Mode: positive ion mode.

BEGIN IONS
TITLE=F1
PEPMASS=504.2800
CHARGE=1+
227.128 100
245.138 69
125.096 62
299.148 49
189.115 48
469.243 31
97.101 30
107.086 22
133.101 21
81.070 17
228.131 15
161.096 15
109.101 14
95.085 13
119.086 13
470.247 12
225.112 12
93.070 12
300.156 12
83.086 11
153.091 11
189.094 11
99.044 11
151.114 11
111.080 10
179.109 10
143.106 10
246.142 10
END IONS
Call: Ion formula probably C24H42NO10+. Another ion of the same compound would help confirm this. (p = 0.56). RT = 4.1 min.
Peaks: 469.243 C24H37O9+ (loss of H2O + NH3); 300.156 C15H24O6+•; 299.148 C15H23O6+; 245.138 C12H21O5+; 227.128 C12H19O4+; 225.112 C12H17O4+; 189.115 C12H15NO+•; 161.096 C11H13O+; 153.091 C9H13O2+; 143.106 C8H15O2+; 133.101 C10H13+; 119.086 C9H11+; 111.080 C7H11O+; 109.101 C8H13+; 107.086 C8H11+; 99.044 C5H7O2+; 97.101 C7H13+; 95.085 C7H11+; 93.070 C7H9+; 83.086 C6H11+; 81.070 C6H9+

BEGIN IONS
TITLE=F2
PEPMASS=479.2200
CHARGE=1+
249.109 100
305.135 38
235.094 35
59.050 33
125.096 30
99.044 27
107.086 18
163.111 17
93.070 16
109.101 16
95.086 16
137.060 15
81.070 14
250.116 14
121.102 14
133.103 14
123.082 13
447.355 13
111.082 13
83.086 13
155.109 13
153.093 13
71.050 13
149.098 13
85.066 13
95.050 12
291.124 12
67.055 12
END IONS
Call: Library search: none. Formula: undetermined. Fragments with one fitting formula: 121.102 C9H13+, 111.082 C7H11O+, 109.101 C8H13+, 107.086 C8H11+, 95.086 C7H11+, 95.050 C6H7O+, 93.070 C7H9+, 85.066 C5H9O+, 83.086 C6H11+, 81.070 C6H9+, 71.050 C4H7O+, 67.055 C5H7+, 59.050 C3H7O+. RT = 4.0 min

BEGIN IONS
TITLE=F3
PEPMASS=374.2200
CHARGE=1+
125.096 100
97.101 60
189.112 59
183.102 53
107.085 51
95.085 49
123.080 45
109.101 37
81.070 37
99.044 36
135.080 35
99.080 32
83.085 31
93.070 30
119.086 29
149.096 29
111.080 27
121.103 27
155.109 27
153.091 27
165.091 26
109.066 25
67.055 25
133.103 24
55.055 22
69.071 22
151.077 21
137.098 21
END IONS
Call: Likely formula C18H28O7 ([M+NH4]+, ion C18H32NO7+). (p = 0.88). RT = 4.0 min.
Peaks: 189.112 C9H17O4+; 183.102 C10H15O3+; 165.091 C10H13O2+; 153.091 C9H13O2+; 149.096 C10H13O+; 135.080 C9H11O+; 119.086 C9H11+; 111.080 C7H11O+; 109.101 C8H13+; 109.066 C7H9O+; 107.085 C8H11+; 99.080 C6H11O+; 99.044 C5H7O2+; 97.101 C7H13+; 95.085 C7H11+; 93.070 C7H9+; 83.085 C6H11+; 81.070 C6H9+; 69.071 C5H9+; 67.055 C5H7+; 55.055 C4H7+

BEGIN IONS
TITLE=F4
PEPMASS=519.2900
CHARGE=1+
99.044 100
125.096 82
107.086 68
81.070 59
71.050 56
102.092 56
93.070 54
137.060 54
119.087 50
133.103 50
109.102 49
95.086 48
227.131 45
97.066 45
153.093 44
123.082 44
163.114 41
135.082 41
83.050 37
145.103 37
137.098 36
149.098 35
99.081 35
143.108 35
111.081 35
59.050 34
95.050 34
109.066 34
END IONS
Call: Ion formula probably C27H44NaO8+. This scan alone may not settle the call. (p = 0.60). RT = 4.0 min.
Peaks: 137.060 C8H9O2+; 111.081 C7H11O+; 107.086 C8H11+; 99.081 C6H11O+; 99.044 C5H7O2+; 97.066 C6H9O+; 95.086 C7H11+; 95.050 C6H7O+; 93.070 C7H9+; 83.050 C5H7O+; 81.070 C6H9+; 71.050 C4H7O+; 59.050 C3H7O+

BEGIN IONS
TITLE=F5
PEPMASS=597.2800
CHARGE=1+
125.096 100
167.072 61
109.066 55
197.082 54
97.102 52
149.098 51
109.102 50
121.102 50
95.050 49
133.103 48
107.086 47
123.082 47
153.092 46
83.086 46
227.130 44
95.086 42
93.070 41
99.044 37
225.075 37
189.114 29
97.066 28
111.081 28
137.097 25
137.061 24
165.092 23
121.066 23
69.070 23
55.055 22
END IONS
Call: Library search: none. Formula: undetermined. Fragments with one fitting formula: 121.102 C9H13+, 111.081 C7H11O+, 109.102 C8H13+, 109.066 C7H9O+, 107.086 C8H11+, 97.102 C7H13+, 97.066 C6H9O+, 95.086 C7H11+, 95.050 C6H7O+, 93.070 C7H9+, 83.086 C6H11+, 69.070 C5H9+, 55.055 C4H7+. RT = 4.1 min

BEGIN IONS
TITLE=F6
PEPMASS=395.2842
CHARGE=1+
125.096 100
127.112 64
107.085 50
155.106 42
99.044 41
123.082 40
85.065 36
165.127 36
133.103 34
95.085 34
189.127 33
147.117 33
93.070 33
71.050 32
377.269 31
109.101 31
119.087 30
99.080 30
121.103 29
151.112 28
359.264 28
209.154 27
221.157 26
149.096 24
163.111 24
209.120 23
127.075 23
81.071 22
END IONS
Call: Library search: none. Formula: undetermined. Mass differences fit 2 H2O to 359.264. Fragments with one fitting formula: 147.117 C11H15+, 109.101 C8H13+, 107.085 C8H11+, 95.085 C7H11+, 93.070 C7H9+, 81.071 C6H9+, 71.050 C4H7O+. RT = 4.1 min

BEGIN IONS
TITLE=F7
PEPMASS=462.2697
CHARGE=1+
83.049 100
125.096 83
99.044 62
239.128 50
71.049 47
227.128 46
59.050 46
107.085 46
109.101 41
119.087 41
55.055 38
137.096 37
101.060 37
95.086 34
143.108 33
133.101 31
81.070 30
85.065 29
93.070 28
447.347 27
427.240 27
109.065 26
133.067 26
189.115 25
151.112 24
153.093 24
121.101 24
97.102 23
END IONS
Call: Ion formula probably C22H40NO9+. (p = 0.76). RT = 4.0 min.
Peaks: 239.128 C13H19O4+; 227.128 C12H19O4+; 189.115 C12H15NO+•; 151.112 C10H15O+; 137.096 C9H13O+; 133.101 C10H13+; 121.101 C9H13+; 109.101 C8H13+; 109.065 C7H9O+; 107.085 C8H11+; 101.060 C5H9O2+; 99.044 C5H7O2+; 97.102 C7H13+; 95.086 C7H11+; 93.070 C7H9+; 85.065 C5H9O+; 83.049 C5H7O+; 81.070 C6H9+; 71.049 C4H7O+; 59.050 C3H7O+; 55.055 C4H7+

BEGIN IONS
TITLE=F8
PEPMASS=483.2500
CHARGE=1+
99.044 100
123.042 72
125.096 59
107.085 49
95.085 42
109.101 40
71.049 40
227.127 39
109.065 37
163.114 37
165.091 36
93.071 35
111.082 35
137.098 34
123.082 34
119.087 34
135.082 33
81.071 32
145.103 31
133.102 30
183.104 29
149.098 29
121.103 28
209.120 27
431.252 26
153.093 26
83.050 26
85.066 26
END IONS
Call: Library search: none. Formula: undetermined. Fragments with one fitting formula: 111.082 C7H11O+, 109.101 C8H13+, 107.085 C8H11+, 95.085 C7H11+, 93.071 C7H9+, 85.066 C5H9O+, 83.050 C5H7O+, 81.071 C6H9+. RT = 4.1 min

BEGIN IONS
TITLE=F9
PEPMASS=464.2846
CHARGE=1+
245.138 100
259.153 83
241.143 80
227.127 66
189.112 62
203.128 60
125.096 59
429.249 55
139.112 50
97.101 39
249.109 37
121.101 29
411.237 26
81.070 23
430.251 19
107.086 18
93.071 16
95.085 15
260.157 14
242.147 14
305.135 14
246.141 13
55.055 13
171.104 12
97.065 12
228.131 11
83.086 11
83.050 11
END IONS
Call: Ion formula probably C22H42NO9+. RT = 4.1 min.
Peaks: 429.249 C22H37O8+ (loss of H2O + NH3); 411.237 C22H35O7+ (loss of 2 H2O + NH3); 259.153 C13H23O5+; 245.138 C12H21O5+; 241.143 C13H21O4+; 227.127 C12H19O4+; 203.128 C10H19O4+; 189.112 C9H17O4+; 171.104 C12H13N+•; 139.112 C9H15O+; 121.101 C9H13+; 107.086 C8H11+; 97.101 C7H13+; 97.065 C6H9O+; 95.085 C7H11+; 93.071 C7H9+; 83.086 C6H11+; 83.050 C5H7O+; 81.070 C6H9+; 55.055 C4H7+

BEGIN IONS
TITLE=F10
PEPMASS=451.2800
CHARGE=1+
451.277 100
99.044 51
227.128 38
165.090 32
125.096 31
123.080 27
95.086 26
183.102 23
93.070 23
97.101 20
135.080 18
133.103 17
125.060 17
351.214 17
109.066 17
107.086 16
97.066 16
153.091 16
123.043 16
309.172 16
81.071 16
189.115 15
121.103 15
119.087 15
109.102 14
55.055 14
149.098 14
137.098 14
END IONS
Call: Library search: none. Formula candidates: C24H39N2O6+ 0.31. Fragments with one fitting formula: 109.102 C8H13+, 109.066 C7H9O+, 107.086 C8H11+, 97.101 C7H13+, 97.066 C6H9O+, 95.086 C7H11+, 93.070 C7H9+, 81.071 C6H9+, 55.055 C4H7+. RT = 4.0 min

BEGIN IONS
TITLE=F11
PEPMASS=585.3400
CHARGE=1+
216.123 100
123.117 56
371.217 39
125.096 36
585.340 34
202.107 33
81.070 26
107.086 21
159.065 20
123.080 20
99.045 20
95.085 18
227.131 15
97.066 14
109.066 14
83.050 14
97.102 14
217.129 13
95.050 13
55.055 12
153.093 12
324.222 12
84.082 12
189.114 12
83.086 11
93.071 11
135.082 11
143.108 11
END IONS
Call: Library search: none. Formula: undetermined. Fragments with one fitting formula: 123.117 C9H15+, 109.066 C7H9O+, 107.086 C8H11+, 99.045 C5H7O2+, 97.102 C7H13+, 97.066 C6H9O+, 95.085 C7H11+, 95.050 C6H7O+, 93.071 C7H9+, 84.082 C5H10N+, 83.086 C6H11+, 83.050 C5H7O+, 81.070 C6H9+, 55.055 C4H7+. RT = 4.0 min

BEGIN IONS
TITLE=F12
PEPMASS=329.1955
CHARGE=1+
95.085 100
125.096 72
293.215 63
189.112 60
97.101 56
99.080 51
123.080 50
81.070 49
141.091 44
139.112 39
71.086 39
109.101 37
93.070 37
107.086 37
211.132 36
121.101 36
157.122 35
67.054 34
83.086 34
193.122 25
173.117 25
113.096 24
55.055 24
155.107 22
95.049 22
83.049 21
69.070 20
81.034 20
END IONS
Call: Likely formula C17H28O6 ([M+H]+, ion C17H29O6+). This scan alone may not settle the call. (p = 0.71). RT = 4.0 min.
Peaks: 211.132 C12H19O3+; 193.122 C12H17O2+; 189.112 C9H17O4+; 173.117 C9H17O3+; 157.122 C9H17O2+; 155.107 C9H15O2+; 141.091 C8H13O2+; 139.112 C9H15O+; 121.101 C9H13+; 113.096 C7H13O+; 109.101 C8H13+; 107.086 C8H11+; 99.080 C6H11O+; 97.101 C7H13+; 95.085 C7H11+; 95.049 C6H7O+; 93.070 C7H9+; 83.086 C6H11+; 83.049 C5H7O+; 81.070 C6H9+; 81.034 C5H5O+; 71.086 C5H11+; 69.070 C5H9+; 67.054 C5H7+; 55.055 C4H7+

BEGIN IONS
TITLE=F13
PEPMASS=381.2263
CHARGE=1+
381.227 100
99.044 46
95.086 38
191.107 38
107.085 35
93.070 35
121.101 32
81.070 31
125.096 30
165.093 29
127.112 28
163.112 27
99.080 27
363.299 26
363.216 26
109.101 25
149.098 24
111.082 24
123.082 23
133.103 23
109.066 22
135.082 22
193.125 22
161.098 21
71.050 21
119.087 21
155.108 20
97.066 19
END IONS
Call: Ion formula probably C21H33O6+. (p = 0.64). RT = 4.1 min.
Peaks: 381.227 C21H33O6+ (precursor); 363.216 C21H31O5+ (loss of H2O); 191.107 C12H15O2+; 163.112 C11H15O+; 127.112 C8H15O+; 121.101 C9H13+; 111.082 C7H11O+; 109.101 C8H13+; 109.066 C7H9O+; 107.085 C8H11+; 99.080 C6H11O+; 99.044 C5H7O2+; 97.066 C6H9O+; 95.086 C7H11+; 93.070 C7H9+; 81.070 C6H9+; 71.050 C4H7O+

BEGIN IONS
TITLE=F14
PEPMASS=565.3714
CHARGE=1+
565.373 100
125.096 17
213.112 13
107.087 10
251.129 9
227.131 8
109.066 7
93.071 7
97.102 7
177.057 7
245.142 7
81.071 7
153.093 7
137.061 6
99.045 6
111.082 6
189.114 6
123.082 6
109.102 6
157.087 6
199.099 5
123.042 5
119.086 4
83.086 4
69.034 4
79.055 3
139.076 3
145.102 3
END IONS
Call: Ion formula probably C32H53O8+. (p = 0.57). RT = 4.1 min.
Peaks: 565.373 C32H53O8+ (precursor); 251.129 C14H19O4+; 213.112 C11H17O4+; 139.076 C8H11O2+; 119.086 C9H11+; 111.082 C7H11O+; 109.102 C8H13+; 109.066 C7H9O+; 107.087 C8H11+; 99.045 C5H7O2+; 97.102 C7H13+; 93.071 C7H9+; 83.086 C6H11+; 81.071 C6H9+; 79.055 C6H7+; 69.034 C4H5O+

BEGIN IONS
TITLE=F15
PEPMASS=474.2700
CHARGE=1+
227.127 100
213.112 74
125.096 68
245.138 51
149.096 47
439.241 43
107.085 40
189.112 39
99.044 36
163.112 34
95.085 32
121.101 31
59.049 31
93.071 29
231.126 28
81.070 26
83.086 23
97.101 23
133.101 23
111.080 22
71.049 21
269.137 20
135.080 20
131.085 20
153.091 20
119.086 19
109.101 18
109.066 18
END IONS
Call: Ion formula probably C23H40NO9+. Another ion of the same compound would help confirm this. (p = 0.68). RT = 4.0 min.
Peaks: 269.137 C14H21O5+; 245.138 C12H21O5+; 231.126 C14H17NO2+•; 227.127 C12H19O4+; 213.112 C11H17O4+; 189.112 C9H17O4+; 163.112 C11H15O+; 153.091 C9H13O2+; 149.096 C10H13O+; 135.080 C9H11O+; 133.101 C10H13+; 131.085 C10H11+; 121.101 C9H13+; 119.086 C9H11+; 111.080 C7H11O+; 109.101 C8H13+; 109.066 C7H9O+; 107.085 C8H11+; 99.044 C5H7O2+; 97.101 C7H13+; 95.085 C7H11+; 93.071 C7H9+; 83.086 C6H11+; 81.070 C6H9+; 71.049 C4H7O+; 59.049 C3H7O+

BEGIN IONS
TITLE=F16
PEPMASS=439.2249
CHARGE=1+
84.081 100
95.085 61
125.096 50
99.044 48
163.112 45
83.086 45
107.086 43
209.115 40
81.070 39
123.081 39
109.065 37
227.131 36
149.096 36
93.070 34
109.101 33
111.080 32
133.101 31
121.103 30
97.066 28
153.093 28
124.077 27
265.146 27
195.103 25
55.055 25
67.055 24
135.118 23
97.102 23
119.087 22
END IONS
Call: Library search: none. Formula: undetermined. Fragments with one fitting formula: 133.101 C10H13+, 109.101 C8H13+, 107.086 C8H11+, 97.102 C7H13+, 97.066 C6H9O+, 95.085 C7H11+, 93.070 C7H9+, 84.081 C5H10N+, 83.086 C6H11+, 81.070 C6H9+, 67.055 C5H7+, 55.055 C4H7+. RT = 4.0 min

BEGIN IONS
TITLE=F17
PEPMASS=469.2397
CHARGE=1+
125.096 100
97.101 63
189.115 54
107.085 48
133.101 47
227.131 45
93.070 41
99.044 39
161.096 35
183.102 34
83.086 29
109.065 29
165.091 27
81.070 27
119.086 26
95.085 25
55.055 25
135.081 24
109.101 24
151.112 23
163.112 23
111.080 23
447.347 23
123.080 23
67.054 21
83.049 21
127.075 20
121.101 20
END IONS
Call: Ion formula probably C22H38NaO9+. RT = 4.1 min.
Peaks: 183.102 C10H15O3+; 165.091 C10H13O2+; 163.112 C11H15O+; 161.096 C11H13O+; 151.112 C10H15O+; 135.081 C9H11O+; 133.101 C10H13+; 127.075 C7H11O2+; 121.101 C9H13+; 119.086 C9H11+; 111.080 C7H11O+; 109.101 C8H13+; 109.065 C7H9O+; 107.085 C8H11+; 99.044 C5H7O2+; 97.101 C7H13+; 95.085 C7H11+; 93.070 C7H9+; 83.086 C6H11+; 83.049 C5H7O+; 81.070 C6H9+; 67.054 C5H7+; 55.055 C4H7+

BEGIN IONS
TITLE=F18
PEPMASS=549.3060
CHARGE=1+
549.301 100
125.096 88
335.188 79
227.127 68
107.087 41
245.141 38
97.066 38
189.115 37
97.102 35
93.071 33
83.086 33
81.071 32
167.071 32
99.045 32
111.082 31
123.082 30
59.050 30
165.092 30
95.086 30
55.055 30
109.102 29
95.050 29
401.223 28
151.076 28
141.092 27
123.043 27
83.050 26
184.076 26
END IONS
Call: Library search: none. Formula: undetermined. Fragments with one fitting formula: 151.076 C9H11O2+, 107.087 C8H11+, 99.045 C5H7O2+, 97.102 C7H13+, 97.066 C6H9O+, 95.086 C7H11+, 95.050 C6H7O+, 93.071 C7H9+, 83.086 C6H11+, 83.050 C5H7O+, 81.071 C6H9+, 59.050 C3H7O+, 55.055 C4H7+. RT = 4.1 min

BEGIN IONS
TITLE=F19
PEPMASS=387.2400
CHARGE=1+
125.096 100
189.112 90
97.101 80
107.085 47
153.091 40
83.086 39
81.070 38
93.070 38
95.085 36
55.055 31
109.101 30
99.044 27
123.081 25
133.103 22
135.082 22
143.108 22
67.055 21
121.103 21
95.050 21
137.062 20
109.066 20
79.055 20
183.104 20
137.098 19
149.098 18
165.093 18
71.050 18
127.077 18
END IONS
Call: Ion formula probably C20H35O7+. (p = 0.76). RT = 4.1 min.
Peaks: 189.112 C9H17O4+; 153.091 C9H13O2+; 109.101 C8H13+; 109.066 C7H9O+; 107.085 C8H11+; 99.044 C5H7O2+; 97.101 C7H13+; 95.085 C7H11+; 95.050 C6H7O+; 93.070 C7H9+; 83.086 C6H11+; 81.070 C6H9+; 79.055 C6H7+; 71.050 C4H7O+; 67.055 C5H7+; 55.055 C4H7+

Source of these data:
Organism or sample type: Homo sapiens
Mass spectrometer: Q Exactive
Study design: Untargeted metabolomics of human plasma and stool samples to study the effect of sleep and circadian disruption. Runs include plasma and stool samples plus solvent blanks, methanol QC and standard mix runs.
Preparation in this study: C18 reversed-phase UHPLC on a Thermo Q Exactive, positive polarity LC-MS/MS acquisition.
Material: feces
Method: C18 RP-UHPLC, positive mode, Q Exactive
Title: ONR HumanStudy
